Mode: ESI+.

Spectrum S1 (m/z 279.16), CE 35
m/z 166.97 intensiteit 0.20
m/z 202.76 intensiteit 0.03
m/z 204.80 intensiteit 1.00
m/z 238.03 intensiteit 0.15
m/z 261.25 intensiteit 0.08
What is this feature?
Tentative composition C16H23O4+. This spectrum alone may not be enough to confirm it. Observed at 22.7 min.

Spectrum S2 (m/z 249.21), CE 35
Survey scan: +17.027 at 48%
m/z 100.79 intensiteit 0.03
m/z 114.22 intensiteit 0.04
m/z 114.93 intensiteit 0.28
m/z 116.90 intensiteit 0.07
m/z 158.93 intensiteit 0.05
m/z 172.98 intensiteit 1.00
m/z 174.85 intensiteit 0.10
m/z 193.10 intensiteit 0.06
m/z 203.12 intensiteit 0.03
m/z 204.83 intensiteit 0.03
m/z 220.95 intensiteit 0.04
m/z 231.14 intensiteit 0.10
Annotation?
Tentative composition C13H29O4+. This spectrum alone may not be enough to confirm it. Observed at 19.2 min.

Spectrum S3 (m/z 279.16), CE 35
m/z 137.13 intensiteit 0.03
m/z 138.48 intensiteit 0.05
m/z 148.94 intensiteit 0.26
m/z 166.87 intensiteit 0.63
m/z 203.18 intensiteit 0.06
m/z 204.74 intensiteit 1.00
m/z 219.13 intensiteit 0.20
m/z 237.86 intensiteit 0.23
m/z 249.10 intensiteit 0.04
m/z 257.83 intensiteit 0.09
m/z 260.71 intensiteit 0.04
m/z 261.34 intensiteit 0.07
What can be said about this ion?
Tentative composition C16H23O4+. This spectrum alone may not be enough to confirm it. Observed at 22.3 min.

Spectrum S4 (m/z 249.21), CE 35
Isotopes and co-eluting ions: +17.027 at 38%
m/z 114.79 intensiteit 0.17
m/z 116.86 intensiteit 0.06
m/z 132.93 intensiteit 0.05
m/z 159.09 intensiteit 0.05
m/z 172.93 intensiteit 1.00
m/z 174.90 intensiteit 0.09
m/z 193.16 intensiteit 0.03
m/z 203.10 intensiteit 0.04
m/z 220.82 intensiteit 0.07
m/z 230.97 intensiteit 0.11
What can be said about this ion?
Tentative composition C13H29O4+. This spectrum alone may not be enough to confirm it. Observed at 20.9 min.

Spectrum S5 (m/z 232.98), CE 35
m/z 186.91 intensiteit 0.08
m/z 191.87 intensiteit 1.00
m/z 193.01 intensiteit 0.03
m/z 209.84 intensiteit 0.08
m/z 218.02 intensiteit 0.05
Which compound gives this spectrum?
Reads as inorganic or metal-containing ion. A better scan would help confirm this. Confidence 0.78. The spectrum may be mixed. Observed at 23.3 min.

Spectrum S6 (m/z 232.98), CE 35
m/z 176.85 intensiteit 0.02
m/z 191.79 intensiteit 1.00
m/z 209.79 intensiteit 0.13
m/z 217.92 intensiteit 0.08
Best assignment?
Reads as inorganic or metal-containing ion. A better scan would help confirm this. Confidence 0.78. Observed at 19.9 min.

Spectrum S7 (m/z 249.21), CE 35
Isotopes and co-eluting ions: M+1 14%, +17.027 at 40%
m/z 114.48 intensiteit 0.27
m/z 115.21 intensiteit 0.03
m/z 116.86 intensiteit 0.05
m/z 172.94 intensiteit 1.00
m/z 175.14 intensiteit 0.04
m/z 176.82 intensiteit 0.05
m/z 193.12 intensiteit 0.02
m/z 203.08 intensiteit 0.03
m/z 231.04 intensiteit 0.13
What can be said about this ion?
Tentative composition C13H29O4+. This spectrum alone may not be enough to confirm it. Observed at 23.0 min.

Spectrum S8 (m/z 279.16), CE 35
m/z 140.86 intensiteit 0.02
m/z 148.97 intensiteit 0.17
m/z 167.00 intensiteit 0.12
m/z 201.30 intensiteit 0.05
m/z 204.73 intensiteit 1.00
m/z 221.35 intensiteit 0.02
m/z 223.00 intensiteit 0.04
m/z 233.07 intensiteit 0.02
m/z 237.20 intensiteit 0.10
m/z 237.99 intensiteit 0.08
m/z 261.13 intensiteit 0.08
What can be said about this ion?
Tentative composition C16H23O4+. This spectrum alone may not be enough to confirm it. Observed at 20.4 min.

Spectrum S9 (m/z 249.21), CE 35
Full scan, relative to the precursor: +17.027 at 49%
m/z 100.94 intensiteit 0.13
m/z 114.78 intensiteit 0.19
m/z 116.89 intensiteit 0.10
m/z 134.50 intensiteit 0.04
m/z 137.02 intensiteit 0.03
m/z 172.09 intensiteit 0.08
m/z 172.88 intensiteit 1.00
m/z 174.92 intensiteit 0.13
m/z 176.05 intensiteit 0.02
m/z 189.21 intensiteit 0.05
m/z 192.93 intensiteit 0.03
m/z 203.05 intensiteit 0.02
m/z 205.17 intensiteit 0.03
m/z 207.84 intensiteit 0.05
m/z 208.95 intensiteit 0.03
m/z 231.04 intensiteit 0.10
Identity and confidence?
Tentative composition C13H29O4+. This spectrum alone may not be enough to confirm it. Observed at 26.7 min.

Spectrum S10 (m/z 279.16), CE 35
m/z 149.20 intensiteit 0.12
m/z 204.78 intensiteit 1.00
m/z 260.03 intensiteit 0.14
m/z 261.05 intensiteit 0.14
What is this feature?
Tentative composition C16H23O4+. This spectrum alone may not be enough to confirm it. Observed at 24.1 min.

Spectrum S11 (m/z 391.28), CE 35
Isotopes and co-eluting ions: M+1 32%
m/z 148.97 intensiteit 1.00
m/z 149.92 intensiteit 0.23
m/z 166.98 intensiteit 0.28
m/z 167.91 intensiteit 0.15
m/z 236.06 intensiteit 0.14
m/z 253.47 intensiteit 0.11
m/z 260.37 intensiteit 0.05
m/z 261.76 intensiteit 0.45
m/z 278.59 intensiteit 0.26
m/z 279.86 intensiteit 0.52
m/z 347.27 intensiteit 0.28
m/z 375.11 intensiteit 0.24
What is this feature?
Tentative composition C24H39O4+. This spectrum alone may not be enough to confirm it. Observed at 24.6 min.

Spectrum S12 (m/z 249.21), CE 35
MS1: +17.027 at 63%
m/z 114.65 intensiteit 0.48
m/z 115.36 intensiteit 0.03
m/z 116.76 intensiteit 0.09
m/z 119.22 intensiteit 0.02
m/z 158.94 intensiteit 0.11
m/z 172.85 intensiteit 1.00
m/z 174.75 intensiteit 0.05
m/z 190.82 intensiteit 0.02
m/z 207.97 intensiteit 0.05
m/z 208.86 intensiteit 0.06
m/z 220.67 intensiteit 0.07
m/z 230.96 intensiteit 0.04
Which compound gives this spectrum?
Tentative composition C13H29O4+. This spectrum alone may not be enough to confirm it. Observed at 23.4 min.

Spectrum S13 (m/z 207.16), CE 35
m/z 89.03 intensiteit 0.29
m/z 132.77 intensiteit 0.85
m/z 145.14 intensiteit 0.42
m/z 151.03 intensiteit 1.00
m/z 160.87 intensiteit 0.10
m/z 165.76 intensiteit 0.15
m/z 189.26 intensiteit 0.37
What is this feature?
Tentative composition C10H23O4+. This spectrum alone may not be enough to confirm it. The spectrum may be mixed. Observed at 24.1 min.

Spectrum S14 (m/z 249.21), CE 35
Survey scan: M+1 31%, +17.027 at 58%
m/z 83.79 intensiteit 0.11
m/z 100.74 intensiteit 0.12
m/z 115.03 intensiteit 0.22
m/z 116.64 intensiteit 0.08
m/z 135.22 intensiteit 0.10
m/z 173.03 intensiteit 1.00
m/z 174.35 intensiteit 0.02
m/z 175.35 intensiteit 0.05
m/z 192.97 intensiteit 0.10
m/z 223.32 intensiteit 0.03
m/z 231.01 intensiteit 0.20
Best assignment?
Tentative composition C13H29O4+. This spectrum alone may not be enough to confirm it. Observed at 25.0 min.

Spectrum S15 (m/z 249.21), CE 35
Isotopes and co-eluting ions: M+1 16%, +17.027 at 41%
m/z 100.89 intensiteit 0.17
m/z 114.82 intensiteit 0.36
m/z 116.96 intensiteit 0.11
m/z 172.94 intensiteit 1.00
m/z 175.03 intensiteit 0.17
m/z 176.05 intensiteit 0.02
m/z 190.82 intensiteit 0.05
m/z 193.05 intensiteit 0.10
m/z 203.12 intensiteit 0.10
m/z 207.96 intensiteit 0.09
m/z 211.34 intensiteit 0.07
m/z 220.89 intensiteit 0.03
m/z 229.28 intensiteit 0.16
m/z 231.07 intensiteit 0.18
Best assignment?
Tentative composition C13H29O4+. This spectrum alone may not be enough to confirm it. Observed at 24.6 min.

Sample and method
MS platform: LTQ-FT (Thermo Fisher Scientific)
This injection: blank injection
Dataset: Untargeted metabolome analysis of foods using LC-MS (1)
